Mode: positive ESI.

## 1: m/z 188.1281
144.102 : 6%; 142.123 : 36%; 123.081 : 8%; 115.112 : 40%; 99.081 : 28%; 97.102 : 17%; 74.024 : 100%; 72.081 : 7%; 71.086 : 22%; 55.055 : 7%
Tentatively 2-amino-4-oxononanoic acid, CCCCCC(=O)CC(N)C(=O)O (C9H17NO3, [M+H]+). Likely class: Carboxylic acids and derivatives. Estimated probability 0.70. Retention 110 s.
Candidates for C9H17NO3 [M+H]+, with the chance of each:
0.70 2-amino-4-oxononanoic acid, CCCCCC(=O)CC(N)C(=O)O
0.30 other
Assigned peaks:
144.102 C7H14NO2+ loss of C2H4O
142.123 C8H16NO+ loss of CH2O2
123.081 C8H11O+ loss of CH7NO2
115.112 C7H15O+ loss of C2H3NO2
99.081 C6H11O+ loss of C3H7NO2
97.102 C7H13+ loss of C2H5NO3
74.024 C2H4NO2+ loss of C7H14O
72.081 C4H10N+ loss of C5H8O3
71.086 C5H11+ loss of C4H7NO3
55.055 C4H7+ loss of C5H11NO3

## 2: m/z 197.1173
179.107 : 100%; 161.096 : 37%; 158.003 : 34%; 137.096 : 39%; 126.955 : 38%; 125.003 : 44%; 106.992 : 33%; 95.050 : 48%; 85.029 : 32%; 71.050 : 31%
Mass differences fit H2O to 179.107, 2 H2O to 161.096, C2H4O2 to 137.096. Fragments with one fitting formula: 137.096 C9H13O+, 95.050 C6H7O+, 85.029 C4H5O2+, 71.050 C4H7O+. Retention 112 s.

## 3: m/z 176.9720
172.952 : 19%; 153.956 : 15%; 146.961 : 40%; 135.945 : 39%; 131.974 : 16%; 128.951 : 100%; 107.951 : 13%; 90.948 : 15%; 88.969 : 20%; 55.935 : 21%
Likely inorganic or metal-containing ion. Estimated probability 0.80. Retention 112 s.

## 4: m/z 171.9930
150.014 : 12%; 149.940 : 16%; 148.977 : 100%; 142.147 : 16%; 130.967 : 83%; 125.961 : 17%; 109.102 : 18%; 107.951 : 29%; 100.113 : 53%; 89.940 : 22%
Likely inorganic or metal-containing ion. Estimated probability 0.80. Retention 114 s.

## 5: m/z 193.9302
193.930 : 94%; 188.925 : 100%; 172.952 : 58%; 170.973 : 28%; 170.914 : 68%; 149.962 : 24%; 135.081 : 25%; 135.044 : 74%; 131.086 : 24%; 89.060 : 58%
Likely inorganic or metal-containing ion. Estimated probability 0.80. Retention 115 s.

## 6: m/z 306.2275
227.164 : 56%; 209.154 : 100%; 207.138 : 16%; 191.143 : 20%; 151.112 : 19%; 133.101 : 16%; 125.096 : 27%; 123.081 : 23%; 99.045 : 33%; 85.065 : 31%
Ion C15H32NO5+, likely [M+NH4]+ of C15H28O5; structure open. Estimated probability 0.84. Retention 115 s.
Assigned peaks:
227.164 C13H23O3+ loss of C2H9NO2
209.154 C13H21O2+ loss of C2H11NO3
207.138 C13H19O2+ loss of C2H13NO3
191.143 C13H19O+ loss of C2H13NO4
151.112 C10H15O+ loss of C5H17NO4
133.101 C10H13+ loss of C5H19NO5
125.096 C8H13O+ loss of C7H19NO4
123.081 C8H11O+ loss of C7H21NO4
99.045 C5H7O2+
85.065 C5H9O+

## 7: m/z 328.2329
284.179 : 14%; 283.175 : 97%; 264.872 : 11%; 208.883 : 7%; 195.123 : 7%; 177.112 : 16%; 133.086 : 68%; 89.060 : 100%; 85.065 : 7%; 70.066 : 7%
Tentatively CCOCCOCCOCCOCCOCCOCCO (C14H30O7, [M+NH4]+). Likely class: Organooxygen compounds. Estimated probability 0.61. Retention 116 s.
Candidates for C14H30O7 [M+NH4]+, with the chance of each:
0.61 CCOCCOCCOCCOCCOCCOCCO
0.39 other
Assigned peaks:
283.175 C12H27O7+ loss of C2H7N
195.123 C8H19O5+ loss of C6H15NO2
177.112 C8H17O4+ loss of C6H17NO3
133.086 C6H13O3+ loss of C8H21NO4
89.060 C4H9O2+
85.065 C5H9O+

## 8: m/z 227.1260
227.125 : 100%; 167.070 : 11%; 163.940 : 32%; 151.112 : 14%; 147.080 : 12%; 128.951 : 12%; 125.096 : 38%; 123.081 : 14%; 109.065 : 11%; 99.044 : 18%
Fragments with one fitting formula: 151.112 C10H15O+, 125.096 C8H13O+, 123.081 C8H11O+. Retention 118 s.

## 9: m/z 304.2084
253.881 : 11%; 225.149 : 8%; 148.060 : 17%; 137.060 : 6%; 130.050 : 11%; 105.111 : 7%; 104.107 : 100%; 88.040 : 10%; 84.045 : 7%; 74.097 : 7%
Fragments with one fitting formula: 104.107 C5H14NO+, 88.040 C3H6NO2+, 84.045 C4H6NO+. Retention 119 s.

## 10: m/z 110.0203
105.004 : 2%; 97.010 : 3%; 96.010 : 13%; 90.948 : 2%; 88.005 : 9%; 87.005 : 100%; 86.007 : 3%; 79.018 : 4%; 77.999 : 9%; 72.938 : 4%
Likely magnesium adduct ion: MgC2H4N3O+. This scan alone may not settle the call. Estimated probability 0.89. Retention 120 s.

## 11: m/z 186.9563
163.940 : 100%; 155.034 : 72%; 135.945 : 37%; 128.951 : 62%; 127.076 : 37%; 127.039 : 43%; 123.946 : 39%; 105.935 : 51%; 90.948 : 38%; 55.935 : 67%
Likely inorganic or metal-containing ion. Estimated probability 0.80. Retention 120 s.

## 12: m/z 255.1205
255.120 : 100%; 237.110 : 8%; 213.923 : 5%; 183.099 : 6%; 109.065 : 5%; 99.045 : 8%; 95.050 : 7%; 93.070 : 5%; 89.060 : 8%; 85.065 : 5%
Ion formula probably C11H20NaO5+. The call may need more than this one scan. Estimated probability 0.75. Retention 121 s.
Assigned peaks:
255.120 precursor
237.110 C11H18NaO4+ loss of H2O
183.099 C8H16NaO3+ loss of C3H4O2
109.065 C7H9O+ loss of C4H11NaO4
99.045 C5H7O2+ loss of C6H13NaO3
95.050 C6H7O+ loss of C5H13NaO4
93.070 C7H9+ loss of C4H11NaO5
89.060 C4H9O2+ loss of C7H11NaO3
85.065 C5H9O+ loss of C6H11NaO4

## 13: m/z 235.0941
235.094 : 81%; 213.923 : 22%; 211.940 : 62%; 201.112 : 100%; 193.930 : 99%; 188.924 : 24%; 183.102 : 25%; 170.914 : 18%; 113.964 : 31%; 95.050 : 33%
Ion formula C11H16NaO4+; adduct and structure open. This ion alone may not settle the call. Some main peaks are unassigned, so the spectrum may be mixed. Retention 121 s.

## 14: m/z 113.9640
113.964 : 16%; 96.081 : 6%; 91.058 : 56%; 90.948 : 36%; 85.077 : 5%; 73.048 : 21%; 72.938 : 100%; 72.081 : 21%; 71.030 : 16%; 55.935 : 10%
Likely iron adduct ion: FeC2H4NO+. Estimated probability 0.97. Retention 122 s.

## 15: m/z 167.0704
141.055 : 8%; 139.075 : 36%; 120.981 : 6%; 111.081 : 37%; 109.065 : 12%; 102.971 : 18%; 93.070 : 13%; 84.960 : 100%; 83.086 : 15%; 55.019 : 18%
Ion formula C9H11O3+; adduct and structure open. Estimated probability 0.99. Retention 122 s.
Assigned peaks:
141.055 C7H9O3+ loss of C2H2
139.075 C8H11O2+ loss of CO
111.081 C7H11O+ loss of C2O2
109.065 C7H9O+ loss of C2H2O2
93.070 C7H9+ loss of C2H2O3
83.086 C6H11+ loss of C3O3
55.019 C3H3O+ loss of C6H8O2

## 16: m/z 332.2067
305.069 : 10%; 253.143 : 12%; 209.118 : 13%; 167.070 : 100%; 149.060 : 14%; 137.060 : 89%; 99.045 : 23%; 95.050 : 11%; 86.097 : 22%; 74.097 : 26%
Ion formula probably C16H30NO6+. Estimated probability 0.58. Retention 122 s.
Assigned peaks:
253.143 C14H21O4+ loss of C2H9NO2
167.070 C9H11O3+ loss of C7H19NO3
149.060 C9H9O2+ loss of C7H21NO4
137.060 C8H9O2+ loss of C8H21NO4
99.045 C5H7O2+
95.050 C6H7O+
86.097 C5H12N+
74.097 C4H12N+

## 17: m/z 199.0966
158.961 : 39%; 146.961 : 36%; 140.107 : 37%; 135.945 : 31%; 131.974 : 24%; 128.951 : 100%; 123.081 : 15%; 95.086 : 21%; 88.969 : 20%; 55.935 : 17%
Ion formula probably C10H15O4+. This scan alone may not settle the call. Some main peaks are unassigned, so the spectrum may be mixed. Retention 123 s.

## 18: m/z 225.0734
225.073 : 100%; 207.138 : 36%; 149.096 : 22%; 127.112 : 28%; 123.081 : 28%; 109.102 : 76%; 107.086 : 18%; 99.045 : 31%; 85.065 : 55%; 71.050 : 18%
Ion C9H14NaO5+, likely [M+Na]+ of C9H14O5; structure open. Estimated probability 0.76. Retention 123 s.
Assigned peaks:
225.073 precursor
123.081 C8H11O+ loss of CH3NaO4
107.086 C8H11+ loss of CH3NaO5
99.045 C5H7O2+ loss of C4H7NaO3
85.065 C5H9O+ loss of C4H5NaO4
71.050 C4H7O+ loss of C5H7NaO4

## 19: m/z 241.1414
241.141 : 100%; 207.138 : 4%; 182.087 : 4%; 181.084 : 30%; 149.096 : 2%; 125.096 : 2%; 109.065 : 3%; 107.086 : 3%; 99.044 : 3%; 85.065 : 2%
Ion formula probably C11H22NaO4+. Estimated probability 0.59. Retention 124 s.
Assigned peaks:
241.141 precursor
181.084 C8H14NaO3+ loss of C3H8O
149.096 C10H13O+ loss of CH9NaO3
125.096 C8H13O+ loss of C3H9NaO3
109.065 C7H9O+ loss of C4H13NaO3
107.086 C8H11+ loss of C3H11NaO4
99.044 C5H7O2+ loss of C6H15NaO2
85.065 C5H9O+ loss of C6H13NaO3

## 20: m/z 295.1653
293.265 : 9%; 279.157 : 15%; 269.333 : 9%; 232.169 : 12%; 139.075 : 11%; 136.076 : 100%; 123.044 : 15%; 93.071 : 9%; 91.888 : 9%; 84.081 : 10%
Ion C15H23N2O4+, likely [M+H]+ of C15H22N2O4; structure open. Estimated probability 0.81. Retention 126 s.
Assigned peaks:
139.075 C8H11O2+ loss of C7H12N2O2
136.076 C8H10NO+ loss of C7H13NO3
123.044 C7H7O2+ loss of C8H16N2O2
93.071 C7H9+
84.081 C5H10N+

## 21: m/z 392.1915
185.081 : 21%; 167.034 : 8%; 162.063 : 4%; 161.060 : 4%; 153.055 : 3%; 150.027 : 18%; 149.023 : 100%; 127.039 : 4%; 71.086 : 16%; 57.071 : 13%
Ion formula probably C17H30NO9+. Estimated probability 0.60. Retention 126 s.
Assigned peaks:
185.081 C9H13O4+
167.034 C8H7O4+
161.060 C10H9O2+
149.023 C8H5O3+
71.086 C5H11+
57.071 C4H9+

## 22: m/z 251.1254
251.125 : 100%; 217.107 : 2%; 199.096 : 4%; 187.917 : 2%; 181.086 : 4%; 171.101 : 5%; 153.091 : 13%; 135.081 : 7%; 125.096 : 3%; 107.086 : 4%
Ion C12H20NaO4+, likely [M+Na]+ of C12H20O4; structure open. This ion alone may not settle the call. Estimated probability 0.90. Retention 126 s.
Assigned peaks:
251.125 precursor
199.096 C10H15O4+ loss of C2H5Na
181.086 C10H13O3+ loss of C2H7NaO
171.101 C9H15O3+ loss of C3H5NaO
153.091 C9H13O2+ loss of C3H7NaO2
135.081 C9H11O+ loss of C3H9NaO3
125.096 C8H13O+ loss of C4H7NaO3
107.086 C8H11+ loss of C4H9NaO4

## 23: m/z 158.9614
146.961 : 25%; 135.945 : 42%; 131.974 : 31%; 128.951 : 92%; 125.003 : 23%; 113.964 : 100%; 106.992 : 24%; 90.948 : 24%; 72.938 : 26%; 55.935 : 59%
Likely inorganic or metal-containing ion. Estimated probability 0.80. Retention 129 s.

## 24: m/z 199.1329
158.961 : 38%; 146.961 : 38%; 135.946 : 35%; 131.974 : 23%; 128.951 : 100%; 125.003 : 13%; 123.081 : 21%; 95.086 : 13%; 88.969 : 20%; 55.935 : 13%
Ion formula C11H19O3+; adduct and structure open. This ion alone may not settle the call. Some main peaks are unassigned, so the spectrum may be mixed. Retention 130 s.

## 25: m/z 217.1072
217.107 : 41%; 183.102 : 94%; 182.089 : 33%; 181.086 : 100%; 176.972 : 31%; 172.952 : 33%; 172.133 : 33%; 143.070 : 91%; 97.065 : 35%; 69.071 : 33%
Ion C10H17O5+, likely [M+H]+ of C10H16O5; structure open. Estimated probability 0.70. Retention 131 s.
Assigned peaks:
217.107 precursor
181.086 C10H13O3+ loss of 2 H2O
143.070 C7H11O3+ loss of C3H6O2
97.065 C6H9O+ loss of C4H8O4
69.071 C5H9+ loss of C5H8O5

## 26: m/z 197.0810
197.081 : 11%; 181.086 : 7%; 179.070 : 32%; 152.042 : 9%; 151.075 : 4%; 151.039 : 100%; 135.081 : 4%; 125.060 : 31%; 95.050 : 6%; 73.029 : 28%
Tentatively beta-Hydroxypropiovanillone, COc1cc(C(=O)CCO)ccc1O (C10H12O4, [M+H]+). Likely class: Organooxygen compounds. Estimated probability 0.56. Retention 132 s.
Candidates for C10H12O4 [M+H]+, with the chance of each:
0.56 beta-Hydroxypropiovanillone, COc1cc(C(=O)CCO)ccc1O
0.03 3-hydroxy-1-(3-hydroxy-4-methoxyphenyl)propan-1-one, COc1ccc(C(=O)CCO)cc1O
0.41 other
Assigned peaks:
197.081 precursor
179.070 C10H11O3+ loss of H2O
151.075 C9H11O2+ loss of CH2O2
151.039 C8H7O3+ loss of C2H6O
135.081 C9H11O+ loss of CH2O3
125.060 C7H9O2+ loss of C3H4O2
95.050 C6H7O+ loss of C4H6O3
73.029 C3H5O2+ loss of C7H8O2

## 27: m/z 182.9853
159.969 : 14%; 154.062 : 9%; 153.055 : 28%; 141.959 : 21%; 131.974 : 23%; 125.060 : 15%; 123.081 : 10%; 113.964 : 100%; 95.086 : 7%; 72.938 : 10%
Likely iron adduct ion: FeC5H7N2O2+. Estimated probability 0.93. Retention 132 s.

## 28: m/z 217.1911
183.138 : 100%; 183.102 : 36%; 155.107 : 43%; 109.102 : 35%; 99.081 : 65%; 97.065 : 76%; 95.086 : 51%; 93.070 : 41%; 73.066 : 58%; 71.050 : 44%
Ion formula probably C11H25N2O2+. This ion alone may not settle the call. Estimated probability 0.84. Retention 136 s.
Assigned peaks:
109.102 C8H13+ loss of C3H12N2O2
99.081 C6H11O+ loss of C5H14N2O
97.065 C6H9O+ loss of C5H16N2O
95.086 C7H11+ loss of C4H14N2O2
93.070 C7H9+ loss of C4H16N2O2
73.066 C4H9O+ loss of C7H16N2O
71.050 C4H7O+ loss of C7H18N2O

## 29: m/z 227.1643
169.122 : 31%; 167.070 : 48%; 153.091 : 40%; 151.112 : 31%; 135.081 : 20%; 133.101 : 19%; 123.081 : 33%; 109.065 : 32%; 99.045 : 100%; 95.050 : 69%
Ion C13H23O3+, likely [M+H]+ of C13H22O3; structure open. Estimated probability 0.90. Retention 137 s.
Assigned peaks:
169.122 C10H17O2+ loss of C3H6O
153.091 C9H13O2+ loss of C4H10O
151.112 C10H15O+ loss of C3H8O2
133.101 C10H13+ loss of C3H10O3
123.081 C8H11O+ loss of C5H12O2
109.065 C7H9O+ loss of C6H14O2
99.045 C5H7O2+ loss of C8H16O
95.050 C6H7O+ loss of C7H16O2

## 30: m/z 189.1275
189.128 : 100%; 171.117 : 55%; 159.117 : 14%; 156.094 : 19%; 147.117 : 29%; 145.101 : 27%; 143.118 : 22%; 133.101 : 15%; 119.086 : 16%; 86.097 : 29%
Mass differences fit H2O to 171.117, CH2O to 159.117, C2H2O to 147.117. Fragments with one fitting formula: 171.117 C13H15+, 159.117 C12H15+, 147.117 C11H15+, 145.101 C11H13+, 133.101 C10H13+, 119.086 C9H11+. Retention 138 s.

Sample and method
Species: Homo sapiens
Instrument: Q Exactive
Study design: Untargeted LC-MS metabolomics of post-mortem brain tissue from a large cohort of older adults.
Sample metadata: material: brain tissue
Project: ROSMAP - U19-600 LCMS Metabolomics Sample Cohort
Keywords: brain
MassIVE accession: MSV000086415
